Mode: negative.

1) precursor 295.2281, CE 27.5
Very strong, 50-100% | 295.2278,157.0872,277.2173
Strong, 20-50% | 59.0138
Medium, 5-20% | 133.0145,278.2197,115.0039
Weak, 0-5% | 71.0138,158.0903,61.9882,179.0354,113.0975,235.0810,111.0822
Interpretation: Tentatively the lipid FA 18:2;O (C18H32O3, [M-H]-).
Fragment ions: 59.0138 C2H3O2-; 71.0138 C3H3O2-; 157.0872 C8H13O3-; 277.2173 C18H29O2-; 295.2278 precursor

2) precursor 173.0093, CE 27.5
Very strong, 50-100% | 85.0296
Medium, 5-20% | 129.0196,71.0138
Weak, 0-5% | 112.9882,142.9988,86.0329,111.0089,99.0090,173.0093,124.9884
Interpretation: [M-H]- of C6H6O6, probably Aconitic acid, O=C(O)C=C(CC(=O)O)C(=O)O. Likely class: Carboxylic acids and derivatives.
Possible structures for C6H6O6 [M-H]- (probability): Aconitic acid, O=C(O)C=C(CC(=O)O)C(=O)O 85%; none of these 15%
Fragment ions: 71.0138 C3H3O2-; 85.0296 C4H5O2-; 112.9882 C4HO4-; 129.0196 C5H5O4-; 142.9988 C5H3O5-; 173.0093 precursor

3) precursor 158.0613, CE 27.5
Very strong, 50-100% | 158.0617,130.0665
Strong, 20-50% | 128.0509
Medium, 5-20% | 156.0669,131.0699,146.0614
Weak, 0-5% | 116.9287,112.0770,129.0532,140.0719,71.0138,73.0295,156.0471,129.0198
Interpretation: Tentative composition C10H8NO-. This spectrum alone may not be enough to confirm it.
Possible structures for C10H9NO [M-H]- (probability): Indole-3-acetaldehyde, O=CCc1c[nH]c2ccccc12 20%; Cc1[nH]c2ccccc2c1C=O 3%; 4-methyl-1H-indole-3-carbaldehyde, Cc1cccc2[nH]cc(C=O)c12 3%; none of these 74%
Fragment ions: 128.0509 C9H6N-; 130.0665 C9H8N-; 158.0617 precursor

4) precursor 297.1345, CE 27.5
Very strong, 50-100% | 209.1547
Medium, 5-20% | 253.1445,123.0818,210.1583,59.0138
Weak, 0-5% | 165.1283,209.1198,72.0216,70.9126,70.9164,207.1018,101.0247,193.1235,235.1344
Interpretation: Tentative composition C15H21O6-.
Fragment ions: 59.0138 C2H3O2-; 123.0818 C8H11O-; 209.1547 C13H21O2-; 253.1445 C14H21O4-

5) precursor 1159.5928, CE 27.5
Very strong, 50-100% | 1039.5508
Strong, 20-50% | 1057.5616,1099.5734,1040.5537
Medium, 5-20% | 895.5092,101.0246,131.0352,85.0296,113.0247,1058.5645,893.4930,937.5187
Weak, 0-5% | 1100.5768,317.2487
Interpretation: Precursor loses C2H4O2 to 1099.5734. Small ions: 131.0352 C5H7O4-, 113.0247 C5H5O3-, 101.0246 C4H5O3-, 85.0296 C4H5O2-.

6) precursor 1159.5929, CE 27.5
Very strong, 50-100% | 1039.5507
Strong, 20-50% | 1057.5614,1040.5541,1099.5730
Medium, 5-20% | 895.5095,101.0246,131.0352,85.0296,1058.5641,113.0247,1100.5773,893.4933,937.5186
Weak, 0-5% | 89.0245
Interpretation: Precursor loses C2H4O2 to 1099.5730. Small ions: 131.0352 C5H7O4-, 113.0247 C5H5O3-, 101.0246 C4H5O3-, 85.0296 C4H5O2-.

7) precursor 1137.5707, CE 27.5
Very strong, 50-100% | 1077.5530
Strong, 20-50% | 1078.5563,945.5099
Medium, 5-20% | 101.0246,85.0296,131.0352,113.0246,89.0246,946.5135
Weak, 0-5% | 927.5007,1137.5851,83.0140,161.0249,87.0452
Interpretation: Precursor loses C2H4O2 to 1077.5530. Small ions: 131.0352 C5H7O4-, 113.0246 C5H5O3-, 101.0246 C4H5O3-, 89.0246 C3H5O3-, 85.0296 C4H5O2-.

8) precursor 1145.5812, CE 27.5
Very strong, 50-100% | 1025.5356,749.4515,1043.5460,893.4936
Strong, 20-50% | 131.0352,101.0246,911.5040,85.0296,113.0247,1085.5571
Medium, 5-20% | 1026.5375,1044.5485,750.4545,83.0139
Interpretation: Small ions: 131.0352 C5H7O4-, 113.0247 C5H5O3-, 101.0246 C4H5O3-, 85.0296 C4H5O2-, 83.0139 C4H3O2-.

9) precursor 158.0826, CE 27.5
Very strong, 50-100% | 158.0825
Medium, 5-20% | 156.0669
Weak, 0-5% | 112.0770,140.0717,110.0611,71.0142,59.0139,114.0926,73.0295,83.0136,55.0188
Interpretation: The ion is C7H12NO3-.

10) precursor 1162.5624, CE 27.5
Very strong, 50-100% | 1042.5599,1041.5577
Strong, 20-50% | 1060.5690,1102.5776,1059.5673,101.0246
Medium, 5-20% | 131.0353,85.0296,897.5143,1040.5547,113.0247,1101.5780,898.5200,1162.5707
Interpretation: Small ions: 131.0353 C5H7O4-, 113.0247 C5H5O3-, 101.0246 C4H5O3-, 85.0296 C4H5O2-.

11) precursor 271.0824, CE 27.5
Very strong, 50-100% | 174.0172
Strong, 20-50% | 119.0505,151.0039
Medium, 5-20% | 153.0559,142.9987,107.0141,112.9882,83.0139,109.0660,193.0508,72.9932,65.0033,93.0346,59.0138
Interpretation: Tentative composition C12H15O7-.
Fragment ions: 59.0138 C2H3O2-; 65.0033 C4HO-; 72.9932 C2HO3-; 83.0139 C4H3O2-; 93.0346 C6H5O-; 109.0660 C7H9O-; 112.9882 C4HO4-; 119.0505 C8H7O-; 142.9987 C5H3O5-; 153.0559 C8H9O3-; 174.0172 C6H6O6-•; 193.0508 C10H9O4-

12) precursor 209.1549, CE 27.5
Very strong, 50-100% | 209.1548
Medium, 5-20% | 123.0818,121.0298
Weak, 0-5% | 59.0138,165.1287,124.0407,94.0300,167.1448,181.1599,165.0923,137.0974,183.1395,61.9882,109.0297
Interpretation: Tentative composition C13H21O2-.
Fragment ions: 59.0138 C2H3O2-; 109.0297 C6H5O2-; 123.0818 C8H11O-; 137.0974 C9H13O-; 165.0923 C10H13O2-; 165.1287 C11H17O-; 167.1448 C11H19O-; 181.1599 C12H21O-; 183.1395 C11H19O2-; 209.1548 precursor

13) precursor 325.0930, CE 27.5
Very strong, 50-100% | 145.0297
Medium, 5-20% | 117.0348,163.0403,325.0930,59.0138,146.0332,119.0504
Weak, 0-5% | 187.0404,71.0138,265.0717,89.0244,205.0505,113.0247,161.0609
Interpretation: Tentatively O=C(C=Cc1ccc(O)cc1)OC1C(O)OC(CO)C(O)C1O or a related isomer (C15H18O8, [M-H]-). Likely class: Cinnamic acids and derivatives.
Possible structures for C15H18O8 [M-H]- (probability): O=C(C=Cc1ccc(O)cc1)OC1C(O)OC(CO)C(O)C1O 22%; O=C(C=Cc1ccc(O)cc1)OC1C(CO)OC(O)C(O)C1O 3%; none of these 75%
Fragment ions: 59.0138 C2H3O2-; 117.0348 C8H5O-; 119.0504 C8H7O-; 145.0297 C9H5O2-; 163.0403 C9H7O3-; 325.0930 precursor

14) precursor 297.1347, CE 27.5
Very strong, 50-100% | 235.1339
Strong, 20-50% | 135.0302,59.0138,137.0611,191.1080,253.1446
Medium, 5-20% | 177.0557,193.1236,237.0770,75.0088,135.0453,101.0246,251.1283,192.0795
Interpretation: Tentative composition C15H21O6-.
Fragment ions: 59.0138 C2H3O2-; 75.0088 C2H3O3-; 101.0246 C4H5O3-; 135.0302 C4H7O5-; 135.0453 C8H7O2-; 137.0611 C8H9O2-; 177.0557 C10H9O3-; 191.1080 C12H15O2-; 192.0795 C11H12O3-•; 193.1236 C12H17O2-; 235.1339 C14H19O3-; 237.0770 C12H13O5-; 251.1283 C14H19O4-; 253.1446 C14H21O4-

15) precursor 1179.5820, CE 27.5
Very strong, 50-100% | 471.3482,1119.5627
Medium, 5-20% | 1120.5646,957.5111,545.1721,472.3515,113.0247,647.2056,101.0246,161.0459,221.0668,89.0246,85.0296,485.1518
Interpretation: C56H91O26-; most likely C54H88O24 as [M+CH3COO]-. No structure assigned.
Fragment ions: 85.0296 C4H5O2-; 89.0246 C3H5O3-; 101.0246 C4H5O3-; 113.0247 C5H5O3-; 161.0459 C6H9O5-; 221.0668 C8H13O7-; 471.3482 C30H47O4-; 485.1518 C18H29O15-; 957.5111 C41H81O24-; 1119.5627 C54H87O24-

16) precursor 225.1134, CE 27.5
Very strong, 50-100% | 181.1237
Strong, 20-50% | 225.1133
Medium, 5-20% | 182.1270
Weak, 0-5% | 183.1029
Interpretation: Tentative composition C12H17O4-.
Fragment ions: 181.1237 C11H17O2-; 225.1133 precursor

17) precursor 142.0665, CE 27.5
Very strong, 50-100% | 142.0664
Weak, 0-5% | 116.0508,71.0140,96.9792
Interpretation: Tentative composition C10H8N-.
Possible structures for C10H9N [M-H]- (probability): 1-phenylpyrrole, c1ccc(-n2cccc2)cc1 10%; none of these 90%
Fragment ions: 116.0508 C8H6N-; 142.0664 precursor

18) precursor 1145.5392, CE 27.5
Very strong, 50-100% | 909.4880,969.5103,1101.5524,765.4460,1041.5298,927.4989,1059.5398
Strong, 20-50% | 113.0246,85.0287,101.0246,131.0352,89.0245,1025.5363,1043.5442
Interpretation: C55H85O25-; most likely C55H86O25 as [M-H]-. No structure assigned.
Fragment ions: 85.0287 C4H5O2-; 89.0245 C3H5O3-; 101.0246 C4H5O3-; 113.0246 C5H5O3-; 131.0352 C5H7O4-; 765.4460 C41H65O13-; 909.4880 C47H73O17-; 927.4989 C47H75O18-; 969.5103 C49H77O19-; 1025.5363 C52H81O20-; 1041.5298 C52H81O21-; 1043.5442 C52H83O21-; 1059.5398 C52H83O22-; 1101.5524 C54H85O23-

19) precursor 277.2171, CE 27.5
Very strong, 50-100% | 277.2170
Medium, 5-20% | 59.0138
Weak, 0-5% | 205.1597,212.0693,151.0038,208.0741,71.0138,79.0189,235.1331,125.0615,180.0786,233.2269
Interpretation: C18H29O2-; most likely C18H30O2 as [M-H]-. No structure assigned. Likely class: Fatty Acyls.
Fragment ions: 59.0138 C2H3O2-; 71.0138 C3H3O2-; 79.0189 C5H3O-; 125.0615 C7H9O2-; 205.1597 C14H21O-; 233.2269 C17H29-; 277.2170 precursor

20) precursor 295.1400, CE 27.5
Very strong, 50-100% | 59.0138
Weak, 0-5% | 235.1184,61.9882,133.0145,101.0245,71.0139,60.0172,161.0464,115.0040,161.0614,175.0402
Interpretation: C12H23O8-; most likely C10H20O6 as [M+CH3COO]-. No structure assigned.
Fragment ions: 59.0138 C2H3O2-; 235.1184 C10H19O6-

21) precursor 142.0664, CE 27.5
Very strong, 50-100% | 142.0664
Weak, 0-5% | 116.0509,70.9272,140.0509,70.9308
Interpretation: C10H8N-; most likely C10H9N as [M-H]-. No structure assigned.

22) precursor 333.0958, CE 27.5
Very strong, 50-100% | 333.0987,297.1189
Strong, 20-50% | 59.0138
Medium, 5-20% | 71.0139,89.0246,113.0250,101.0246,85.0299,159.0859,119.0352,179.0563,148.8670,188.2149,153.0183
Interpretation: Precursor loses HCl to 297.1189. Small ions: 119.0352 C4H7O4-, 113.0250 C5H5O3-, 101.0246 C4H5O3-, 89.0246 C3H5O3-, 85.0299 C4H5O2-, 71.0139 C3H3O2-, 59.0138 C2H3O2-.

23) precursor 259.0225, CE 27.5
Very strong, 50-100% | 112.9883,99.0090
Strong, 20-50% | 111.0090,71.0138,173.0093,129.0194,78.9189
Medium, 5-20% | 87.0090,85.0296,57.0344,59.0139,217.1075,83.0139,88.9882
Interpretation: Ranked ion formulas (unconfirmed): C6H12O9P-, score 0.70; C7H12ClO8-, score 0.08. If right, neutral C6H13O9P, [M-H]-. Assuming C6H12O9P-: main product ions: 173.0093 C6H5O6-, 129.0194 C5H5O4-, 112.9883 C4HO4-, 111.0090 C5H3O3-, 99.0090 C4H3O3-, 88.9882 C2HO4-, 87.0090 C3H3O3-, 85.0296 C4H5O2-, 83.0139 C4H3O2-, 71.0138 C3H3O2-, 59.0139 C2H3O2-, 57.0344 C3H5O-.

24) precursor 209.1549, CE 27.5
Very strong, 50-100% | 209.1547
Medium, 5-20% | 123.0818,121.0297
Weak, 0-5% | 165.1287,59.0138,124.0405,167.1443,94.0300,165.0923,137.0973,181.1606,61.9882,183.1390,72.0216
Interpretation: Tentative composition C13H21O2-.
Fragment ions: 59.0138 C2H3O2-; 123.0818 C8H11O-; 137.0973 C9H13O-; 165.0923 C10H13O2-; 165.1287 C11H17O-; 167.1443 C11H19O-; 181.1606 C12H21O-; 183.1390 C11H19O2-; 209.1547 precursor

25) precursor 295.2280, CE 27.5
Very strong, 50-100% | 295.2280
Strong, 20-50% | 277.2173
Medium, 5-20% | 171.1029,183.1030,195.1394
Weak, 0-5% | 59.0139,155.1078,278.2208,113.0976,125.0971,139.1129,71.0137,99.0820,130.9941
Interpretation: Probably FA 18:2;O, C18H32O3, as [M-H]-.
Fragment ions: 59.0139 C2H3O2-; 155.1078 C9H15O2-; 171.1029 C9H15O3-; 183.1030 C10H15O3-; 195.1394 C12H19O2-; 277.2173 C18H29O2-; 295.2280 precursor

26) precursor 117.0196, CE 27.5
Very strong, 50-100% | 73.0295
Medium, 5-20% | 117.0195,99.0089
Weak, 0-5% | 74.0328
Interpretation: [M-H]- of C4H6O4, probably Succinic acid, O=C(O)CCC(=O)O.
Possible structures for C4H6O4 [M-H]- (probability): Succinic acid, O=C(O)CCC(=O)O 73%; none of these 27%
Fragment ions: 73.0295 C3H5O2-; 99.0089 C4H3O3-; 117.0195 precursor

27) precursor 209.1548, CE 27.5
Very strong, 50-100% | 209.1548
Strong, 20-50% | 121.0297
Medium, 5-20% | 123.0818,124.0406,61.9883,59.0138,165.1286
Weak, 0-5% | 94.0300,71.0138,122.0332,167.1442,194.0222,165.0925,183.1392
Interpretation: Tentative composition C13H21O2-.

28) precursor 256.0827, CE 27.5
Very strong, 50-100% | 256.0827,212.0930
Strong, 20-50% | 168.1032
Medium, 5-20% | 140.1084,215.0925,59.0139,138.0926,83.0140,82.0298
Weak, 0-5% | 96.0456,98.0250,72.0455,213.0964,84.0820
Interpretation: Tentative composition C11H14NO6-.
Fragment ions: 59.0139 C2H3O2-; 72.0455 C3H6NO-; 82.0298 C4H4NO-; 83.0140 C4H3O2-; 84.0820 C5H10N-; 96.0456 C5H6NO-; 98.0250 C4H4NO2-; 138.0926 C8H12NO-; 140.1084 C8H14NO-; 168.1032 C9H14NO2-; 212.0930 C10H14NO4-; 256.0827 precursor

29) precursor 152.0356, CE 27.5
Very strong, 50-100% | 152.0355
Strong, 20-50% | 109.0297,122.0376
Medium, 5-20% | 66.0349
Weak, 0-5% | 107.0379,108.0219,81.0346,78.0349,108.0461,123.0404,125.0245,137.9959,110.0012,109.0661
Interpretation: Tentatively 4-nitro-m-cresol, Cc1cc(O)ccc1[N+](=O)[O-] (C7H7NO3, [M-H]-).
Possible structures for C7H7NO3 [M-H]- (probability): 4-nitro-m-cresol, Cc1cc(O)ccc1[N+](=O)[O-] 52%; none of these 48%
Fragment ions: 66.0349 C4H4N-; 78.0349 C5H4N-; 81.0346 C5H5O-; 107.0379 C6H5NO-•; 108.0461 C6H6NO-; 109.0297 C6H5O2-; 125.0245 C6H5O3-; 152.0355 precursor

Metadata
Study organism: Ziziphus jujuba
Mass spectrometer: Q Exactive
Title: Reference metabolome of Ziziphus jujuba, several tissues, redundant spectra removed
